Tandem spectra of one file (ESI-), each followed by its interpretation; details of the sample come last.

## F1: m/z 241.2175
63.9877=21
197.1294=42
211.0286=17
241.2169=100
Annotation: The ion is C15H29O2-. The spectrum may be mixed. It comes off at 3.5 min. Energy setting: 77.

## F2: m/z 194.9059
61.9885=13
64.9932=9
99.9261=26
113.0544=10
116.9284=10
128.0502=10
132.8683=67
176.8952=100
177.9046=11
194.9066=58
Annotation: Reads as inorganic or metal-containing ion. Estimated probability 0.80. It comes off at 3.5 min. Energy setting: 77.

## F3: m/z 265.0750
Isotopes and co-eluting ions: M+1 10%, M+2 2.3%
59.0139=100 C2H3O2-
66.9814=6
96.9599=17 HO4S-
133.8299=6
179.2016=6
247.0573=7
Annotation: Ion formula probably C10H17O6S-. Estimated probability 0.73. It comes off at 3.4 min. Energy setting: 77.

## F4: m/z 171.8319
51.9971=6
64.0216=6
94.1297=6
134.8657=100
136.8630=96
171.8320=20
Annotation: Reads as inorganic or metal-containing ion. Estimated probability 0.65. It comes off at 3.3 min. Energy setting: 77.

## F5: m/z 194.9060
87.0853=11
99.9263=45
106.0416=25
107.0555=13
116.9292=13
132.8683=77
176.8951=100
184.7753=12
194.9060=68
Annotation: Reads as inorganic or metal-containing ion. Estimated probability 0.80. It comes off at 3.4 min. Energy setting: 77.

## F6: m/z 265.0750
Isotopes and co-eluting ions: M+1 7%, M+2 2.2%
59.0139=100 C2H3O2-
79.9576=6
96.9607=15 HO4S-
Annotation: The ion is C10H17O6S-. This scan alone may not settle the call. Estimated probability 0.90. It comes off at 3.3 min. Energy setting: 77.

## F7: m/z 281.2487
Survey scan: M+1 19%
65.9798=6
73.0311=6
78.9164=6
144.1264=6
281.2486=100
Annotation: Ion formula probably C18H33O2-. May be an in-source fragment. It comes off at 3.4 min. Energy setting: 77.

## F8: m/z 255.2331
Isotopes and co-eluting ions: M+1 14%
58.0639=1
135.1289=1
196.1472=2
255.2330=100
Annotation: The ion is C16H31O2-. May be an in-source fragment. It comes off at 3.3 min. Energy setting: 77.

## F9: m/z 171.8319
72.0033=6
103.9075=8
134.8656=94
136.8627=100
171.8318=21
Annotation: Reads as inorganic or metal-containing ion. Estimated probability 0.65. It comes off at 3.3 min. Energy setting: 77.

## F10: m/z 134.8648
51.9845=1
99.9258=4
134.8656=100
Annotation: Reads as inorganic or metal-containing ion. This scan alone may not settle the call. Estimated probability 0.78. It comes off at 3.3 min. Energy setting: 77.

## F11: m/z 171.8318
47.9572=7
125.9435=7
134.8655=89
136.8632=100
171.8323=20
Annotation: Reads as inorganic or metal-containing ion. This scan alone may not settle the call. Estimated probability 0.78. It comes off at 3.5 min. Energy setting: 77.

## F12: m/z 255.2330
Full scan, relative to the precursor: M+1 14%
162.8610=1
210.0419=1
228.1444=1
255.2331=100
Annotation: The ion is C16H31O2-. May be an in-source fragment. It comes off at 3.5 min. Energy setting: 77.

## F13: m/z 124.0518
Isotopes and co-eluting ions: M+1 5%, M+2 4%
41.0146=100
52.9886=41
76.9835=43
82.0411=61 C3H4N3- loss of C2H2O
94.8810=52
Annotation: C5H6N3O-; most likely C5H7N3O as [M-H]-. No structure assigned. Estimated probability 0.73. It comes off at 3.4 min. Energy setting: 77.

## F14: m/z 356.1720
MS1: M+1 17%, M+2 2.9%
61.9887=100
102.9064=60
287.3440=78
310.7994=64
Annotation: Ion formula probably C17H26NO7-. This scan alone may not settle the call. Some main peaks are unassigned, so the spectrum may be mixed. It comes off at 3.4 min. Energy setting: 77.

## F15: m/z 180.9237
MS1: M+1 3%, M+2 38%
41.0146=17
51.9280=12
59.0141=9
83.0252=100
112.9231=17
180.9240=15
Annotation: No formula scored well. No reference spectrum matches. It comes off at 3.3 min. Energy setting: 77.

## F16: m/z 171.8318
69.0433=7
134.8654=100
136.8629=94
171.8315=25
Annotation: Reads as inorganic or metal-containing ion. This scan alone may not settle the call. Estimated probability 0.78. It comes off at 3.4 min. Energy setting: 77.

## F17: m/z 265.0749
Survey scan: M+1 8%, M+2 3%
59.0139=100 C2H3O2-
85.0296=6 C4H5O2-
96.9604=16 HO4S-
111.8695=6
Annotation: C10H17O6S-; most likely C10H18O6S as [M-H]-. No structure assigned. This scan alone may not settle the call. Estimated probability 0.73. It comes off at 3.5 min. Energy setting: 77.

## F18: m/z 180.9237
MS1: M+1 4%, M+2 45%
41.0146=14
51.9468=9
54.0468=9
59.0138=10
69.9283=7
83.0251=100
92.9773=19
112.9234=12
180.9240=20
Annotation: No formula scored well. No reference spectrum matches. It comes off at 3.4 min. Energy setting: 77.

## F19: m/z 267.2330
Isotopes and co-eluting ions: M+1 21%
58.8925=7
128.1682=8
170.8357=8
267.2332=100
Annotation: Ion formula probably C17H31O2-. It comes off at 3.4 min. Energy setting: 77.

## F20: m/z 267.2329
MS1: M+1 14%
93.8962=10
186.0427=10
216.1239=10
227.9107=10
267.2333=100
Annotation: Ion formula probably C17H31O2-. It comes off at 3.5 min. Energy setting: 77.

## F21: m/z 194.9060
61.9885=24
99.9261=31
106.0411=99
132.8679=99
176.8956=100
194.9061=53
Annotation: Reads as inorganic or metal-containing ion. Estimated probability 0.80. The spectrum may be mixed. It comes off at 3.3 min. Energy setting: 77.

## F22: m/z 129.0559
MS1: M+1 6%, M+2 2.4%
85.0662=21 C5H9O- loss of CO2
87.9086=16
111.0454=28 C6H7O2- loss of H2O
129.0563=100 C6H9O3- (precursor)
Annotation: C6H9O3-; most likely C6H10O3 as [M-H]-. No structure assigned. Estimated probability 0.75. It comes off at 3.3 min. Energy setting: 77.
Possible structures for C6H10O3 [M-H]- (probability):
- 3-Oxohexanoic acid, CCCC(=O)CC(=O)O: 0.26
- 6-Oxohexanoic acid, O=CCCCCC(=O)O: 0.12
- 2-methyl-3-oxopentanoic acid, CCC(=O)C(C)C(=O)O: 0.11
- 2-hydroxy-2-methylpentanedial, CC(O)(C=O)CCC=O: 0.05
- none of these: 0.46

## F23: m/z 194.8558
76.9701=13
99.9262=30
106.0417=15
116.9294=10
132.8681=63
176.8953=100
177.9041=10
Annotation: Reads as inorganic or metal-containing ion. Estimated probability 0.80. The spectrum may be mixed. It comes off at 3.4 min. Energy setting: 77.

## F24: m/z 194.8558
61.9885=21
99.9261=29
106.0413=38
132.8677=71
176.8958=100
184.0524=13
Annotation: Reads as inorganic or metal-containing ion. Estimated probability 0.80. The spectrum may be mixed. It comes off at 3.3 min. Energy setting: 77.

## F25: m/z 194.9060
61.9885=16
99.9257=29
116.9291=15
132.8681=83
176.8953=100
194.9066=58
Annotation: Reads as inorganic or metal-containing ion. This scan alone may not settle the call. Estimated probability 0.78. The spectrum may be mixed. It comes off at 3.3 min. Energy setting: 77.

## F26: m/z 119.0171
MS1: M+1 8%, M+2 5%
60.9754=13 CHOS- loss of C3H6O
76.9701=57 CHO2S- loss of C3H6
101.0064=11 C4H5OS- loss of H2O
119.0172=100 C4H7O2S- (precursor)
Annotation: Ion formula probably C4H7O2S-. Estimated probability 0.51. It comes off at 3.4 min. Energy setting: 77.

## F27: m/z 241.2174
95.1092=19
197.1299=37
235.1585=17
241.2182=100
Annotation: The ion is C15H29O2-. The spectrum may be mixed. It comes off at 3.4 min. Energy setting: 77.

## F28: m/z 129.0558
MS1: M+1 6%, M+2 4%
85.0661=32 C5H9O- loss of CO2
119.0413=20
129.0561=100 C6H9O3- (precursor)
Annotation: C6H9O3-; most likely C6H10O3 as [M-H]-. No structure assigned. This scan alone may not settle the call. Estimated probability 0.83. It comes off at 3.3 min. Energy setting: 77.
Possible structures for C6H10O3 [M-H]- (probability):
- 6-Oxohexanoic acid, O=CCCCCC(=O)O: 0.24
- 3-Oxohexanoic acid, CCCC(=O)CC(=O)O: 0.10
- none of these: 0.66

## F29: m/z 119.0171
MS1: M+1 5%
59.9675=10
60.9753=18 CHOS- loss of C3H6O
76.9701=72 CHO2S- loss of C3H6
101.0072=9 C4H5OS- loss of H2O
106.8709=7
119.0171=100 C4H7O2S- (precursor)
Annotation: Ion formula probably C4H7O2S-. Class: Sulfonyls. Estimated probability 0.51. It comes off at 3.4 min. Energy setting: 77.

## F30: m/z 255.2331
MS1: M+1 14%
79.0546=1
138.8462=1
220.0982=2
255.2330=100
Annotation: The ion is C16H31O2-. May be an in-source fragment. It comes off at 3.4 min. Energy setting: 77.

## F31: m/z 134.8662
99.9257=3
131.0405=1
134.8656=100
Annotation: Reads as inorganic or metal-containing ion. This scan alone may not settle the call. Estimated probability 0.78. It comes off at 3.3 min. Energy setting: 77.

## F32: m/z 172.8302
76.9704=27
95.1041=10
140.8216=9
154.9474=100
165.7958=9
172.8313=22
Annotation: Reads as inorganic or metal-containing ion. Estimated probability 0.65. The spectrum may be mixed. It comes off at 3.3 min. Energy setting: 77.

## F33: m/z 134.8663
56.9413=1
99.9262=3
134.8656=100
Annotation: Reads as inorganic or metal-containing ion. This scan alone may not settle the call. Estimated probability 0.78. It comes off at 3.4 min. Energy setting: 77.

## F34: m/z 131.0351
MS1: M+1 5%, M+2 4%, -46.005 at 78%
55.0190=36 C3H3O- loss of C2H4O3
61.9885=35
65.0146=26
85.0663=29
96.9138=20
99.0088=100 C4H3O3- loss of CH4O
131.0363=38 C5H7O4- (precursor)
Annotation: The ion is C5H7O4-. This scan alone may not settle the call. Estimated probability 0.97. It comes off at 3.5 min. Energy setting: 77.

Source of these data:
Source: Escherichia coli
Mass spectrometer: Thermo Orbitrap Exploris 240
This injection: time: 2 h; material: bacterial cell pellet; treatment: untreated growth control; strain: clinical isolate; sample source: E coli bacteria medium supernatant; timepoint: 2h
Data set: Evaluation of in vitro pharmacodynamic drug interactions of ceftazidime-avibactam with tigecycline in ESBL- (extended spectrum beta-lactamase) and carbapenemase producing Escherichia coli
